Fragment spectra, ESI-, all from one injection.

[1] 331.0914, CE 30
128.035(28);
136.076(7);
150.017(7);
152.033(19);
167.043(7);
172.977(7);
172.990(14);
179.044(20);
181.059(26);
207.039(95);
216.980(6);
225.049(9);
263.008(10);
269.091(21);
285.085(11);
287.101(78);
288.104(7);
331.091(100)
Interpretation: Ranked ion formulas (unconfirmed): C10H20ClN2O8- 0.17. Precursor loses CO2 to 287.101, CH2O2 to 285.085. Small ions: 136.076 C8H10NO-, 128.035 C5H6NO3-.

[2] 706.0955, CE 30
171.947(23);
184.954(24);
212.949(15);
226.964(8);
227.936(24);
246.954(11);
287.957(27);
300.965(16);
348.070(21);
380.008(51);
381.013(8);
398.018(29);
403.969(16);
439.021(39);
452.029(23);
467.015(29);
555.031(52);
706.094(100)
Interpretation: Unknown.

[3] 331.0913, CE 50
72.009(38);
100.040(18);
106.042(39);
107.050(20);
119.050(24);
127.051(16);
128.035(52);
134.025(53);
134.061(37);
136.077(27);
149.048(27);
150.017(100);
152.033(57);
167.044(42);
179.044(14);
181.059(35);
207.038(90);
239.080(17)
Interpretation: Ranked ion formulas (unconfirmed): C14H14F3N2O4- 0.22. Small ions: 136.077 C8H10NO-, 128.035 C5H6NO3-, 127.051 C5H7N2O2-, 107.050 C7H7O-, 100.040 C4H6NO2-, 72.009 C2H2NO2-.

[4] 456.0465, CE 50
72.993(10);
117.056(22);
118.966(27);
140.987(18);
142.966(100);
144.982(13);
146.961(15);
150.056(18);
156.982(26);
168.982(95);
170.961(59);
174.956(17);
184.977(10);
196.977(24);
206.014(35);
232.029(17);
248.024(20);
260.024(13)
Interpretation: Likely inorganic or metal-containing ion. Estimated probability 0.80.

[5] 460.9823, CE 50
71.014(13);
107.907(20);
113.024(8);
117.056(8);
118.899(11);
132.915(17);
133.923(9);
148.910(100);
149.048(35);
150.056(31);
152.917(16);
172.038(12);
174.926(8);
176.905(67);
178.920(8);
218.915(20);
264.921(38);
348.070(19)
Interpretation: Likely inorganic or metal-containing ion. Estimated probability 0.65.

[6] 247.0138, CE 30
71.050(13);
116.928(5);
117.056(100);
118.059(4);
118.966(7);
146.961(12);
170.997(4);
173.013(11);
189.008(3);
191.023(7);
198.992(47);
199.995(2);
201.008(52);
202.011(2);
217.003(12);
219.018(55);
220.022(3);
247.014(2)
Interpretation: Ranked ion formulas (unconfirmed): C5H13O7P2- 0.79. Assuming C5H13O7P2-: assigned ions: 219.018 C4H13O6P2-, 217.003 C4H11O6P2-, 201.008 C4H11O5P2-, 198.992 C4H9O5P2-, 191.023 C3H13O5P2-, 173.013 C3H11O4P2-, 170.997 C3H9O4P2-, 146.961 H5O5P2-, 117.056 C5H9O3-, 71.050 C4H7O-. Precursor loses CO to 219.018, CH2O to 217.003, CH2O2 to 201.008, C2H2O3 to 173.013.

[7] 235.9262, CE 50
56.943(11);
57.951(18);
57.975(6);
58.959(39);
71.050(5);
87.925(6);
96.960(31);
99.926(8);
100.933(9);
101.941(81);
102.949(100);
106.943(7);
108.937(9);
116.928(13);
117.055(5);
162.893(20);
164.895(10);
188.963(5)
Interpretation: Likely inorganic or metal-containing ion. Estimated probability 0.80.

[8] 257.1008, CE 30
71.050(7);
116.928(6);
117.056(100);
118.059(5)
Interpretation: Small ions: 117.056 C5H9O3-, 71.050 C4H7O-.

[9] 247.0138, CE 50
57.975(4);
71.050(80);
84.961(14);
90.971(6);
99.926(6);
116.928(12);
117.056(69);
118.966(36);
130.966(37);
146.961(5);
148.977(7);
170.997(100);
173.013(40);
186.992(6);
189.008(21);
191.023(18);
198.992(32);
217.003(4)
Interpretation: Ranked ion formulas (unconfirmed): C5H13O7P2- 0.70. Assuming C5H13O7P2-: main product ions: 198.992 C4H9O5P2-, 191.023 C3H13O5P2-, 189.008 C3H11O5P2-, 186.992 C3H9O5P2-, 173.013 C3H11O4P2-, 170.997 C3H9O4P2-, 148.977 H7O5P2-, 146.961 H5O5P2-, 117.056 C5H9O3-, 71.050 C4H7O-. Precursor loses C2H2O3 to 173.013.

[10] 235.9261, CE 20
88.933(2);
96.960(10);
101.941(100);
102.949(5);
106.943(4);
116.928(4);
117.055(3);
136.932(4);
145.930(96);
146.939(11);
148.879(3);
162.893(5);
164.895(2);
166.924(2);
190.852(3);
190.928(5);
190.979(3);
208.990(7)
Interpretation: Likely inorganic or metal-containing ion. Estimated probability 0.80.

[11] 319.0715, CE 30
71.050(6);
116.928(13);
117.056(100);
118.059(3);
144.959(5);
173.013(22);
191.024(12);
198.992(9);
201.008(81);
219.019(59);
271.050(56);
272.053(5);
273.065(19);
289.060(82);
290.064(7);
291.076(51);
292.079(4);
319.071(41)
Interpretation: Ranked ion formulas (unconfirmed): C10H15N4O6S- 0.68; C9H21O8P2- 0.17. Assuming C10H15N4O6S-: assigned ions: 291.076 C9H15N4O5S-, 289.060 C9H13N4O5S-, 273.065 C9H13N4O4S-, 271.050 C9H11N4O4S-, 219.019 C5H7N4O4S-, 201.008 C5H5N4O3S-, 198.992 C5H3N4O3S-, 191.024 C4H7N4O3S-, 144.959 C4HO4S-, 117.056 C5H9O3-, 71.050 C4H7O-. Precursor loses CO to 291.076, CH2O to 289.060, CH2O2 to 273.065, C6H10O4 to 173.013.

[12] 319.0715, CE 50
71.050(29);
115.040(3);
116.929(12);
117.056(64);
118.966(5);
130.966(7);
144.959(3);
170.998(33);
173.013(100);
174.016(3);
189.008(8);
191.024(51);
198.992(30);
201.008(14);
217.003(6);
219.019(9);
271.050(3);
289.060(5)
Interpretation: Ranked ion formulas (unconfirmed): C9H21O8P2- 0.57; C10H15N4O6S- 0.36. Assuming C9H21O8P2-: main product ions: 289.060 C8H19O7P2-, 219.019 C4H13O6P2-, 217.003 C4H11O6P2-, 201.008 C4H11O5P2-, 198.992 C4H9O5P2-, 191.024 C3H13O5P2-, 189.008 C3H11O5P2-, 173.013 C3H11O4P2-, 170.998 C3H9O4P2-, 117.056 C5H9O3-, 71.050 C4H7O-. Precursor loses C6H10O4 to 173.013.

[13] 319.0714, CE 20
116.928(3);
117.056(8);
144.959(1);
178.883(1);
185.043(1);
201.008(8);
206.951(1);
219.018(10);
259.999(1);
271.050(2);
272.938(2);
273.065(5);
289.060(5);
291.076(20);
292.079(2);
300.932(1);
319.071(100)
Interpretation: Ranked ion formulas (unconfirmed): C10H15N4O6S- 0.62. Assuming C10H15N4O6S-: assigned ions: 291.076 C9H15N4O5S-, 289.060 C9H13N4O5S-, 273.065 C9H13N4O4S-, 271.050 C9H11N4O4S-, 219.018 C5H7N4O4S-, 201.008 C5H5N4O3S-, 117.056 C5H9O3-. Precursor loses CO to 291.076, CH2O to 289.060, CH2O2 to 273.065.

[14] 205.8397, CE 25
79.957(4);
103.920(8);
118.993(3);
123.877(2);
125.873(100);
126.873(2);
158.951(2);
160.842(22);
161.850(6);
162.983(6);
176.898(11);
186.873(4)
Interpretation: Likely inorganic or metal-containing ion. Estimated probability 0.80.

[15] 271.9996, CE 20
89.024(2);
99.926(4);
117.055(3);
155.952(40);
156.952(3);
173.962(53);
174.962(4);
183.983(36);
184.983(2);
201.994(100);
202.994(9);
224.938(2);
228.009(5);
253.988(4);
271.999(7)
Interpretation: Ranked ion formulas (unconfirmed): C6H11NO7PS- 0.33.

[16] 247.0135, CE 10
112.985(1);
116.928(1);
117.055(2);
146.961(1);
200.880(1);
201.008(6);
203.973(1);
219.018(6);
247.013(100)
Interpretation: Ranked ion formulas (unconfirmed): C5H13O7P2- 0.24; C5H11O9S- 0.12. Precursor loses CO to 219.018, CH2O2 to 201.008.

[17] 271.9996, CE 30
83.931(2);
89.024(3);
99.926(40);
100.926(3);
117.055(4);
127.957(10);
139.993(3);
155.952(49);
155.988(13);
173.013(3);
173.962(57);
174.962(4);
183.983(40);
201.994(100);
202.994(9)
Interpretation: Ranked ion formulas (unconfirmed): C6H11NO7PS- 0.10.

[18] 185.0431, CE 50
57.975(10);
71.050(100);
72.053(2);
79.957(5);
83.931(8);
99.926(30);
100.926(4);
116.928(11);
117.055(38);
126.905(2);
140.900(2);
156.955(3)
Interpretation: Small ions: 117.055 C5H9O3-, 71.050 C4H7O-.

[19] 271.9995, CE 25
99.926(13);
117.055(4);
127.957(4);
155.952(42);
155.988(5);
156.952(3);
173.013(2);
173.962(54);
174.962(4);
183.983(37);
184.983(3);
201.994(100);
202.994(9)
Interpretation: Ranked ion formulas (unconfirmed): C6H11NO7PS- 0.29; C9H8ClN3O3P- 0.08.

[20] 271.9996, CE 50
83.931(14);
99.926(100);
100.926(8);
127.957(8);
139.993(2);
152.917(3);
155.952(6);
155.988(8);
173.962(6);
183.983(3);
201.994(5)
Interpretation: Likely inorganic or metal-containing ion. Estimated probability 0.65.

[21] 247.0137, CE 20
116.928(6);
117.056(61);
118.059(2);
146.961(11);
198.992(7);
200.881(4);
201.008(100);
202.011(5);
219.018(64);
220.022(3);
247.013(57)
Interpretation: Ranked ion formulas (unconfirmed): C5H13O7P2- 0.72. Assuming C5H13O7P2-: main product ions: 219.018 C4H13O6P2-, 201.008 C4H11O5P2-, 198.992 C4H9O5P2-, 146.961 H5O5P2-, 117.056 C5H9O3-. Precursor loses CO to 219.018, CH2O2 to 201.008.

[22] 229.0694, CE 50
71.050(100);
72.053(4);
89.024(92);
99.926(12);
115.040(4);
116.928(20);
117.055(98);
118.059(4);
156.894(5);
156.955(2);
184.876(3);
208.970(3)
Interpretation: Small ions: 117.055 C5H9O3-, 89.024 C3H5O3-, 71.050 C4H7O-. Often a marker: 89.024 (lactate); isomers are possible.

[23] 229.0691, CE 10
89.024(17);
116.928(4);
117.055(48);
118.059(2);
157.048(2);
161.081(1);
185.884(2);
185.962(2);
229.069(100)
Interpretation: Small ions: 117.055 C5H9O3-, 89.024 C3H5O3-. Often a marker: 89.024 (lactate); isomers are possible.

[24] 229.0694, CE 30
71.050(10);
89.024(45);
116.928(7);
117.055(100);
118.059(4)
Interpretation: Small ions: 117.055 C5H9O3-, 89.024 C3H5O3-, 71.050 C4H7O-. Often a marker: 89.024 (lactate); isomers are possible.

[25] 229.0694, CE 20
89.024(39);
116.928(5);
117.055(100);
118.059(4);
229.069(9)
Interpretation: Small ions: 117.055 C5H9O3-, 89.024 C3H5O3-. Often a marker: 89.024 (lactate); isomers are possible.

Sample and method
Organism listed for the study: Homo sapiens
Title: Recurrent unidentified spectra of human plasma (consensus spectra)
